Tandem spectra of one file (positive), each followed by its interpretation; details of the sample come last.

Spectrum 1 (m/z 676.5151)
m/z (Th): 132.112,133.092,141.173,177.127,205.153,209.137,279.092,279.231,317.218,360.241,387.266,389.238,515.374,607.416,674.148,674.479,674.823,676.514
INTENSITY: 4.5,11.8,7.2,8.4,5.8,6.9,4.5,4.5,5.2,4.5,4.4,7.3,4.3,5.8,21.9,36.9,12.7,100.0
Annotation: No confident formula. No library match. It comes off at 892 s.

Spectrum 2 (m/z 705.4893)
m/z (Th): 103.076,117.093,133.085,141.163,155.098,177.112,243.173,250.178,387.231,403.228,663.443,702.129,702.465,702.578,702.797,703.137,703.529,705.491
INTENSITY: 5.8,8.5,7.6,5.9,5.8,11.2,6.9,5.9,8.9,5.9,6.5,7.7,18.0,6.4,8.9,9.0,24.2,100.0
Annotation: Losses from the precursor: C3H6 to 663.443. No confident formula. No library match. It comes off at 1136 s.

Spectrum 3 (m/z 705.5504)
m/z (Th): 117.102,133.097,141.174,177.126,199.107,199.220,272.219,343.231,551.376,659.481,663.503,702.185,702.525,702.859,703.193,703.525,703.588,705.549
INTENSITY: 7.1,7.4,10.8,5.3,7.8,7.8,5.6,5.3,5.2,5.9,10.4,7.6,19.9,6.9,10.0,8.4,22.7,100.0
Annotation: Losses from the precursor: C3H6 to 663.503. No confident formula. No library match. It comes off at 414 s.

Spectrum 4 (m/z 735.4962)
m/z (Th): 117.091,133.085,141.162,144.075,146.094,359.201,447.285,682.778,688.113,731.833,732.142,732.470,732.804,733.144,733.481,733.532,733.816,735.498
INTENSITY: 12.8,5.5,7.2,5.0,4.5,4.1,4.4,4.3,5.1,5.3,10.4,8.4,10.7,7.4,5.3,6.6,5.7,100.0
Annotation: No confident formula. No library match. It comes off at 186 s.

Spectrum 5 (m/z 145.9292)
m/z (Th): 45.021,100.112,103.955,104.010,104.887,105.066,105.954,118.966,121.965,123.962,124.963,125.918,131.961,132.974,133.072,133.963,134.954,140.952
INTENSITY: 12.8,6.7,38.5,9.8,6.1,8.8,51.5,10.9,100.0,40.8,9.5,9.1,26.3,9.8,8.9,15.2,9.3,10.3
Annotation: Likely inorganic or metal-containing ion. It comes off at 357 s.

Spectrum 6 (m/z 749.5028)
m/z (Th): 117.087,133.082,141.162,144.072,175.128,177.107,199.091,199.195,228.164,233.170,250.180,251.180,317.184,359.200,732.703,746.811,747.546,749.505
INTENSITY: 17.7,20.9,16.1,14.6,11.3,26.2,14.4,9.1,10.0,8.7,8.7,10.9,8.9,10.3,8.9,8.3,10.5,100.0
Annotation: No confident formula. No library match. It comes off at 1128 s.

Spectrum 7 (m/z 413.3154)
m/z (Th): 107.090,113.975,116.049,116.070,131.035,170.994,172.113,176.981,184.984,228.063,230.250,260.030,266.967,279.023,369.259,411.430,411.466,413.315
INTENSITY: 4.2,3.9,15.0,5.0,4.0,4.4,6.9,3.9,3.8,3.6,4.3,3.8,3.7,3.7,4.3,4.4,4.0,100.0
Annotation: No confident formula. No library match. It comes off at 1121 s.

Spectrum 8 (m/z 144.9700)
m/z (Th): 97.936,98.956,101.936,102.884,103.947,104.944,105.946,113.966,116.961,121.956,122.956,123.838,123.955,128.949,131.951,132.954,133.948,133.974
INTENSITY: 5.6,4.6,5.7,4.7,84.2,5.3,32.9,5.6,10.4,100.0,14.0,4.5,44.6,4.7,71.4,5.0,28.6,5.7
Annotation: Likely inorganic or metal-containing ion. It comes off at 434 s.

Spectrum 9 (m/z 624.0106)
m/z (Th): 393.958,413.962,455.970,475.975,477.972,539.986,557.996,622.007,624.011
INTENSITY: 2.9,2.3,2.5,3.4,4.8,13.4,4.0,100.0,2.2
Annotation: Likely inorganic or metal-containing ion. It comes off at 1119 s.

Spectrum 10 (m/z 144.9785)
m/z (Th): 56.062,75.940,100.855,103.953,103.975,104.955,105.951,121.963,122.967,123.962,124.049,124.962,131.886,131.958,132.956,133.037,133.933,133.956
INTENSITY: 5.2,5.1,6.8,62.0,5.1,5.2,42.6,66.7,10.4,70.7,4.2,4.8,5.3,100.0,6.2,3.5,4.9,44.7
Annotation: Likely inorganic or metal-containing ion. It comes off at 167 s.

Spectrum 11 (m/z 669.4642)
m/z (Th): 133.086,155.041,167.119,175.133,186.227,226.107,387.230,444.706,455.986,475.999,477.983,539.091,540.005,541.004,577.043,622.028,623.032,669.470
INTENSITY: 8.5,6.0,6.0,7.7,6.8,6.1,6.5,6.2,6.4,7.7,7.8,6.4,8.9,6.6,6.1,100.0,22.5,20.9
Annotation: No confident formula. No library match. It comes off at 207 s.

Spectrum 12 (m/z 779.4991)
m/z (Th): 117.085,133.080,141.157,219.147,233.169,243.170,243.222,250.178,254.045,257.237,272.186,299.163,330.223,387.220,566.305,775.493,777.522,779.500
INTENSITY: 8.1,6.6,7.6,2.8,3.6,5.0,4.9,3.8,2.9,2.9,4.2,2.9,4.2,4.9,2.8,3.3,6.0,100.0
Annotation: Tentative composition C42H77KO8P+. Another ion of the same compound would help confirm this. It comes off at 427 s.

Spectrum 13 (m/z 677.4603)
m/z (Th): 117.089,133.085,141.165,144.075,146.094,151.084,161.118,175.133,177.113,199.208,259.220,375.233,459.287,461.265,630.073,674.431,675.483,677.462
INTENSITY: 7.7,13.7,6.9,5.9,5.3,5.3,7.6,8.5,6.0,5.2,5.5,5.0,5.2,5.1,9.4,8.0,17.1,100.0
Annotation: No confident formula. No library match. It comes off at 1135 s.

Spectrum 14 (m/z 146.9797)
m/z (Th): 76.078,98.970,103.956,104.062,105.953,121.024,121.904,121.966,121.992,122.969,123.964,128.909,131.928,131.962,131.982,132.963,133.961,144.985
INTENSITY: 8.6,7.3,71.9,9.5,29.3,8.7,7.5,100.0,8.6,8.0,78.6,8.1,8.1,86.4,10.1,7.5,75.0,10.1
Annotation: Likely inorganic or metal-containing ion. It comes off at 156 s.

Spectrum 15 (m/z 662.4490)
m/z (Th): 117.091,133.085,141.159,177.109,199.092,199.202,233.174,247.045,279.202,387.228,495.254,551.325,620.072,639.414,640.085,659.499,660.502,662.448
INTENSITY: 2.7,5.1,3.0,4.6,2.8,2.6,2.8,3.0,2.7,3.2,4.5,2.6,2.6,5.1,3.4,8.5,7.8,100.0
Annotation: Tentative composition C34H64NO11+. The call may need more than this one scan. It comes off at 186 s.

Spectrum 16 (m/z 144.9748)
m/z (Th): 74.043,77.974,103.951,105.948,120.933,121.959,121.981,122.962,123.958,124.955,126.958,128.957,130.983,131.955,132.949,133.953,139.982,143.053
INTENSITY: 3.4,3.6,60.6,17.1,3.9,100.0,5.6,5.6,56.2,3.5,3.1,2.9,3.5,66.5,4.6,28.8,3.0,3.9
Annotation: Likely inorganic or metal-containing ion. It comes off at 192 s.

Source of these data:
Mass spectrometer: maXis
Run type: blank
Method: aqueous extract, maXis
Project: Human dataset
